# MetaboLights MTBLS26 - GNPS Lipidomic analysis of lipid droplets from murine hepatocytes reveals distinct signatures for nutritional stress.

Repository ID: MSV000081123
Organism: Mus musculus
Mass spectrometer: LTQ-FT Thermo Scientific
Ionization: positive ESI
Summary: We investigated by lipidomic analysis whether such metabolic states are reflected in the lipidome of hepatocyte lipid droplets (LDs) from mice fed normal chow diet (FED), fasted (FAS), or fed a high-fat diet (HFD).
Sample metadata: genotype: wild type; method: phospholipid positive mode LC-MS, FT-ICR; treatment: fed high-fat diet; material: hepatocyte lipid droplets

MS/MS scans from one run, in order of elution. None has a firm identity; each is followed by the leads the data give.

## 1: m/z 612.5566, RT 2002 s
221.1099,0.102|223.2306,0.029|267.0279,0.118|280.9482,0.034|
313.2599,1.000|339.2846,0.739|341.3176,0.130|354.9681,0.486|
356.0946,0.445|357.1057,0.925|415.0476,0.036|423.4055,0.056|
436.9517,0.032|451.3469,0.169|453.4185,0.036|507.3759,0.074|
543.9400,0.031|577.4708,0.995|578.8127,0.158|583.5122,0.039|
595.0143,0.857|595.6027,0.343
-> Ion formula probably C37H74NO5+. Much of the strong signal is not assigned to this ion.

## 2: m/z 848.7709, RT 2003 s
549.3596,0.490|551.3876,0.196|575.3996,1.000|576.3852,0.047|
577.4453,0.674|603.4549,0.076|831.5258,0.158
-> Ion formula probably C53H102NO6+. This scan alone may not settle the call. Much of the strong signal is not assigned to this ion.

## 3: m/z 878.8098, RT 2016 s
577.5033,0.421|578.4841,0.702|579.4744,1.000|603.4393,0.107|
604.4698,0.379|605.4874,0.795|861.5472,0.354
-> Ion formula probably C55H106NO6+. What was isolated is the M+2 isotope of that ion.

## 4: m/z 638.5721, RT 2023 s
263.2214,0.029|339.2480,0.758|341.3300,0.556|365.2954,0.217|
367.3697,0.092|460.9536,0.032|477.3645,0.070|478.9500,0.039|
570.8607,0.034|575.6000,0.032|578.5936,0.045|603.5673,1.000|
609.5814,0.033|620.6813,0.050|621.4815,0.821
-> Ion formula probably C39H76NO5+. This scan alone may not settle the call. Much of the strong signal is not assigned to this ion.

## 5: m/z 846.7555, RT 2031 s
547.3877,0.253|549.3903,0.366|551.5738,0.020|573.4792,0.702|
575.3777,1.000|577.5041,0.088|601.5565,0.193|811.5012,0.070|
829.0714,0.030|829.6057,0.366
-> Ion formula probably C53H100NO6+. Much of the strong signal is not assigned to this ion.

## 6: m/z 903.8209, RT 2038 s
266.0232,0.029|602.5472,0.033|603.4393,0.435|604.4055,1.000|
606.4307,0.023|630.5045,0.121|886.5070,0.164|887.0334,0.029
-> Ion formula probably C57H108NO6+. What was isolated is the M+1 isotope of that ion.

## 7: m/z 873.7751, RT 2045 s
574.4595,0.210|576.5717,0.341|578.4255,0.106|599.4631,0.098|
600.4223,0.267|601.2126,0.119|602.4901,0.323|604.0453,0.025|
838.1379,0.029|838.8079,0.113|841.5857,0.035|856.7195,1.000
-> Ion formula probably C55H102NO6+. What was isolated is the M+1 isotope of that ion.

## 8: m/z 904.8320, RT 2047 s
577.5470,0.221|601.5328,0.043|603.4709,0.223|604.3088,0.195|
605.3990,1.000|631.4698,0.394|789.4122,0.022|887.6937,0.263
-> Ion formula probably C57H110NO6+. Much of the strong signal is not assigned to this ion.

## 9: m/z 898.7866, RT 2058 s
313.2772,0.042|339.4115,0.029|575.5629,0.084|577.5336,0.693 "C41H69O+"|
599.5992,0.207 "C38H79O4+"|601.5042,0.232|603.6323,0.053|616.6779,0.036|
617.3995,0.023|625.4068,0.105|626.2287,0.027|863.6303,0.032|
881.6843,1.000
-> Ion formula probably C57H104NO6+.

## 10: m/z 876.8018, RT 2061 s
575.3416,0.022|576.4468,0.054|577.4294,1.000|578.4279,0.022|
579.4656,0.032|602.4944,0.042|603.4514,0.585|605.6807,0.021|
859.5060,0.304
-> Ion formula probably C55H106NO6+. This scan alone may not settle the call. Much of the strong signal is not assigned to this ion.

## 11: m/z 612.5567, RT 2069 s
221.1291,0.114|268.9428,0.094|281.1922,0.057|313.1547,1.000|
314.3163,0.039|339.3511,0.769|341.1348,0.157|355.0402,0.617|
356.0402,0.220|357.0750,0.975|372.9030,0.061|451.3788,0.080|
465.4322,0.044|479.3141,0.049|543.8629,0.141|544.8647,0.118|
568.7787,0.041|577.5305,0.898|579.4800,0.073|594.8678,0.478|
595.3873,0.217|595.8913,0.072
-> Ion formula probably C37H74NO5+. This scan alone may not settle the call. Much of the strong signal is not assigned to this ion.

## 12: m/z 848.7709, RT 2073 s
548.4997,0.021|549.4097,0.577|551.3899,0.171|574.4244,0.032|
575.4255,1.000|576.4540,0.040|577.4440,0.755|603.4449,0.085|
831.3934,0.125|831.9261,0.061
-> Ion formula probably C53H102NO6+. This scan alone may not settle the call. Much of the strong signal is not assigned to this ion.

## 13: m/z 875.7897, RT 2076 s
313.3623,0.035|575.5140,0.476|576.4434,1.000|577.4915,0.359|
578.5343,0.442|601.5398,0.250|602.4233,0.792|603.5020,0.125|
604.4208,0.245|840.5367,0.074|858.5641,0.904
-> Ion formula probably C55H104NO6+. What was isolated is the M+1 isotope of that ion.

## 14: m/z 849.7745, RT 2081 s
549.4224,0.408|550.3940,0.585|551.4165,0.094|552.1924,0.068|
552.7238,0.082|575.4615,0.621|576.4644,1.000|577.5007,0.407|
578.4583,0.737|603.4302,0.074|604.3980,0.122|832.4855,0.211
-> Ion formula probably C53H102NO6+. What was isolated is the M+1 isotope of that ion.

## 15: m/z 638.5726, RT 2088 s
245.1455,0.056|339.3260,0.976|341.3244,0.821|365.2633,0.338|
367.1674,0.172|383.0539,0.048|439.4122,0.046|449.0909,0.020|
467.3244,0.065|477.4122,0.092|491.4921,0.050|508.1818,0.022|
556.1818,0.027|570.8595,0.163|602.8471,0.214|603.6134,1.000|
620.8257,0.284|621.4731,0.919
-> Ion formula probably C39H76NO5+. This scan alone may not settle the call. Much of the strong signal is not assigned to this ion.

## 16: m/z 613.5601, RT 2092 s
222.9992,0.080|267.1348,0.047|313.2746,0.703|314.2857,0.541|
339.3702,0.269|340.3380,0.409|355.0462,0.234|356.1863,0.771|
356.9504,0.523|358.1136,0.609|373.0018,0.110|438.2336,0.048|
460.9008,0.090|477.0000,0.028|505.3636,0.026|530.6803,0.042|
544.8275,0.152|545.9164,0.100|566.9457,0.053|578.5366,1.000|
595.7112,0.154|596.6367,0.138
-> Ion formula probably C37H74NO5+. What was isolated is the M+1 isotope of that ion.

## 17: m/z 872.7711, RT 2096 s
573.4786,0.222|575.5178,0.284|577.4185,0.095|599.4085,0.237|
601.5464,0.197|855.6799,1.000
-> Ion formula probably C55H102NO6+. Much of the strong signal is not assigned to this ion.
